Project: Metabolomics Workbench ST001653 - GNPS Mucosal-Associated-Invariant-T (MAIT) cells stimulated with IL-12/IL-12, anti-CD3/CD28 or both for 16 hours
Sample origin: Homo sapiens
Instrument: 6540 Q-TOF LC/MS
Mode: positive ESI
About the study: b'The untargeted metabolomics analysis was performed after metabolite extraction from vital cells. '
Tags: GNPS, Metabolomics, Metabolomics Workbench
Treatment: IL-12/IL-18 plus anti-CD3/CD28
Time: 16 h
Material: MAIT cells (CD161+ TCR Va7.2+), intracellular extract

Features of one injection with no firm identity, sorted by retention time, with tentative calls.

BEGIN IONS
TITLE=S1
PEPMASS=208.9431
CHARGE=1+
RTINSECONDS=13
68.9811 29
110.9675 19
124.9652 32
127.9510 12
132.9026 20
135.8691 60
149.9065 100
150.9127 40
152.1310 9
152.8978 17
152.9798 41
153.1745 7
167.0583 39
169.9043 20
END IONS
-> Reads as inorganic or metal-containing ion.

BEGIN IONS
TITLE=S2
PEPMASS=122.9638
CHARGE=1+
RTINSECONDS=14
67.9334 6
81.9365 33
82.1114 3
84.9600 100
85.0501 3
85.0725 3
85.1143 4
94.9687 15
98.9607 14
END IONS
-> Reads as inorganic or metal-containing ion.

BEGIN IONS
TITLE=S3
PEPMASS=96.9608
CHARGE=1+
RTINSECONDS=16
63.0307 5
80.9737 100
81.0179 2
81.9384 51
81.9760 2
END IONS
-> Reads as inorganic or metal-containing ion.

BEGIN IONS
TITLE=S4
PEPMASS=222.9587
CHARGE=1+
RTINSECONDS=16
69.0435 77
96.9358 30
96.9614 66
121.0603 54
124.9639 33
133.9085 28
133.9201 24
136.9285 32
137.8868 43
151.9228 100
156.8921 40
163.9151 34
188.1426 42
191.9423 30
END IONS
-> Reads as inorganic or metal-containing ion.

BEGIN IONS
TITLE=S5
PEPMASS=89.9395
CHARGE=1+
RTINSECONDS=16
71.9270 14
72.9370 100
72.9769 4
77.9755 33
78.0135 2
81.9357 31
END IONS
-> Reads as inorganic or metal-containing ion.

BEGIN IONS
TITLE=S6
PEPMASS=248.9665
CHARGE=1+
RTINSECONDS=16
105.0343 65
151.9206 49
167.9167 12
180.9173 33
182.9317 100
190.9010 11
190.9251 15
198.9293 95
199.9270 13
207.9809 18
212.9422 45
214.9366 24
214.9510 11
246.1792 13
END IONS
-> Reads as inorganic or metal-containing ion.

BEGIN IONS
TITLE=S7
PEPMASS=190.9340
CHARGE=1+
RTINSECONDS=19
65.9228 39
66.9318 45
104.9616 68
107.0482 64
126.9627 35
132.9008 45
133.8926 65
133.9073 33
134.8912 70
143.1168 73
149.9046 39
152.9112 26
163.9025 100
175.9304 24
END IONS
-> Reads as inorganic or metal-containing ion.

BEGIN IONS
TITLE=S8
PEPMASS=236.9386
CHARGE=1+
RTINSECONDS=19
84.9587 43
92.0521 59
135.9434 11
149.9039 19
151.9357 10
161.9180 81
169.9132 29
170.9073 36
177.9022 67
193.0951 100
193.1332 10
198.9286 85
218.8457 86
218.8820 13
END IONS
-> Reads as inorganic or metal-containing ion.

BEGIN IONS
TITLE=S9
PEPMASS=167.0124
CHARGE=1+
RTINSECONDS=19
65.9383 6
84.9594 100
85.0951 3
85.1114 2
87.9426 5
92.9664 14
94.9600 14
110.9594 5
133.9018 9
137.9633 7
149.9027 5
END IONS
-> Reads as inorganic or metal-containing ion.

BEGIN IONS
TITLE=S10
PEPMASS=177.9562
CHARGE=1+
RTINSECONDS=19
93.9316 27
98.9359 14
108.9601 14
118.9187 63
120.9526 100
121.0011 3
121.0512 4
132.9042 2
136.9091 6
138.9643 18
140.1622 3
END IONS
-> Reads as inorganic or metal-containing ion.

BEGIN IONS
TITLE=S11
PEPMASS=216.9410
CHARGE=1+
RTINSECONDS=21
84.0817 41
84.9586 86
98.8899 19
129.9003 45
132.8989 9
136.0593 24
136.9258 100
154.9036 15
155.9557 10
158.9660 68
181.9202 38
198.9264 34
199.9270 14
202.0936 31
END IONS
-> Reads as inorganic or metal-containing ion.

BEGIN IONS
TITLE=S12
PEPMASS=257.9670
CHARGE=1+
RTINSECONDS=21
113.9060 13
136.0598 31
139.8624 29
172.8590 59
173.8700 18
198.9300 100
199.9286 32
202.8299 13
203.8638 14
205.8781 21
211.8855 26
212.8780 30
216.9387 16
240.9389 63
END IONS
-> Reads as inorganic or metal-containing ion.

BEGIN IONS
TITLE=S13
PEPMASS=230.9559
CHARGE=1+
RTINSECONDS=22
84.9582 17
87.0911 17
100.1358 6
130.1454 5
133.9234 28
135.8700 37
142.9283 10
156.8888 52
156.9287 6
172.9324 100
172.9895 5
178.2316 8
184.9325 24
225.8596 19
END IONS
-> Reads as inorganic or metal-containing ion.

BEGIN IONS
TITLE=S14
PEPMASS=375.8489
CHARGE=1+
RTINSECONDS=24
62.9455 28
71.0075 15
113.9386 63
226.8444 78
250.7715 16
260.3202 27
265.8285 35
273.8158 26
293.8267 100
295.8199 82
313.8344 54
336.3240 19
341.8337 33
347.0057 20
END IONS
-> Reads as inorganic or metal-containing ion.

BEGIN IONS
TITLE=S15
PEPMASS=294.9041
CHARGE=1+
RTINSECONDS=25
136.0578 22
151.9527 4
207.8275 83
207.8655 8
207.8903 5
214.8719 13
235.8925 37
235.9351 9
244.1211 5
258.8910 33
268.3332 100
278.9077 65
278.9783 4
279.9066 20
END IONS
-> Reads as inorganic or metal-containing ion.

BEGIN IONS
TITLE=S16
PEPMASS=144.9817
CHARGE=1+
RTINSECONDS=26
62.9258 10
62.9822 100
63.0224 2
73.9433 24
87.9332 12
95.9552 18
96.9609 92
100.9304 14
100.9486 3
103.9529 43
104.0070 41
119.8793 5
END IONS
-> Reads as inorganic or metal-containing ion.

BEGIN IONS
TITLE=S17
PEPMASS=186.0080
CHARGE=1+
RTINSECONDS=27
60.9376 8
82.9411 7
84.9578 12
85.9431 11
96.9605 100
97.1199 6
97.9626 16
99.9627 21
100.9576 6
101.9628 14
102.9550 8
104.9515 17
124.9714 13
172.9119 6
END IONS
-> Reads as inorganic or metal-containing ion.

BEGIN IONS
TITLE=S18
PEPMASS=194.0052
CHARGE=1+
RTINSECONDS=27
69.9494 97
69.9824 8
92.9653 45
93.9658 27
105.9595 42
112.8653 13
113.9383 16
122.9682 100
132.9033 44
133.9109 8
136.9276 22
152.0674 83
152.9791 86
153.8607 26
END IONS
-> Reads as inorganic or metal-containing ion.

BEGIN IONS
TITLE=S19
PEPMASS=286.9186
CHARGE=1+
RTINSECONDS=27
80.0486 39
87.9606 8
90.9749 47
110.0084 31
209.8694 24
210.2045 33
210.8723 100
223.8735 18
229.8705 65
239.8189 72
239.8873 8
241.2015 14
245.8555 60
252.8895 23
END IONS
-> Reads as inorganic or metal-containing ion.

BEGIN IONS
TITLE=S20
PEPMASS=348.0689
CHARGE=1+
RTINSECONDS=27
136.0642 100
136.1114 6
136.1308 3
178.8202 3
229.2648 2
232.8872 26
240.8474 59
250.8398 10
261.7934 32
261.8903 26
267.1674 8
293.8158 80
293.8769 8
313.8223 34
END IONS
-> Reads as inorganic or metal-containing ion.

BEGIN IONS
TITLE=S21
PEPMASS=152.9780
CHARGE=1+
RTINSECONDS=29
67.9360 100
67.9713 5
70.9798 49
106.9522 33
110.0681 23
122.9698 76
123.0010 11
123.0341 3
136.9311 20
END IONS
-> Reads as inorganic or metal-containing ion.

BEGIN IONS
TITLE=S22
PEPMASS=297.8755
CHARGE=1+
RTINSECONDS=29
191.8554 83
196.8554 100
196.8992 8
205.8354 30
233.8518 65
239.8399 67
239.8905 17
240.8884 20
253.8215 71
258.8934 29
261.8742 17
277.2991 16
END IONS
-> Reads as inorganic or metal-containing ion.

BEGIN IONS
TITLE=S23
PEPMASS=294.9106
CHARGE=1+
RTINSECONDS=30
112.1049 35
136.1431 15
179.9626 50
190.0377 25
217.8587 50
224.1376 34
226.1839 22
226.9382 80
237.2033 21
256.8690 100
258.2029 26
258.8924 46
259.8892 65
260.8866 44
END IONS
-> Reads as inorganic or metal-containing ion.

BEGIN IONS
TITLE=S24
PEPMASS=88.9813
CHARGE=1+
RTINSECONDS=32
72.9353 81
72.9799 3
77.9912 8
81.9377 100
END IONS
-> Reads as inorganic or metal-containing ion.

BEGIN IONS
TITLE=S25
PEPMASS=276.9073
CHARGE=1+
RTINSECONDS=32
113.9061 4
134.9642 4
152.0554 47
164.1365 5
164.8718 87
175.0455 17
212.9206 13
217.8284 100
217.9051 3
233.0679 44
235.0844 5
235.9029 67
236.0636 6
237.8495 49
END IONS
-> Reads as inorganic or metal-containing ion.

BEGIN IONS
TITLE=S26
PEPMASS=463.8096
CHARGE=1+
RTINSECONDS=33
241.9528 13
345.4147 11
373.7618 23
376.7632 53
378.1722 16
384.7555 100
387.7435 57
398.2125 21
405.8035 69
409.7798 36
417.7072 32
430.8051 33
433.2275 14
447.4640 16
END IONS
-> Reads as inorganic or metal-containing ion.

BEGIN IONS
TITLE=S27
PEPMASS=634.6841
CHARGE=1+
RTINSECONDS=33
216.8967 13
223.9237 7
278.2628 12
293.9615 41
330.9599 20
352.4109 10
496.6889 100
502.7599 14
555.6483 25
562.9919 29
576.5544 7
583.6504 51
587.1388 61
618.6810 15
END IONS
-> Reads as inorganic or metal-containing ion.

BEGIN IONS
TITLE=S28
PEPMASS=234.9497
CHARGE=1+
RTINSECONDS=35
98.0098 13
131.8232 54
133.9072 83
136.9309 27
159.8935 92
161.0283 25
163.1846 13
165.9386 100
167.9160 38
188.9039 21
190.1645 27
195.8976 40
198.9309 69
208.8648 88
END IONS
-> Reads as inorganic or metal-containing ion.

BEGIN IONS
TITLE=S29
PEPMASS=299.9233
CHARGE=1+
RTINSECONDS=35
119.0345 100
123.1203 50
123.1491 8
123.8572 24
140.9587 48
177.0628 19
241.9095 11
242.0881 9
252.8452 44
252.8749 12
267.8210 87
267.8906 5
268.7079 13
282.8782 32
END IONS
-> Reads as inorganic or metal-containing ion.
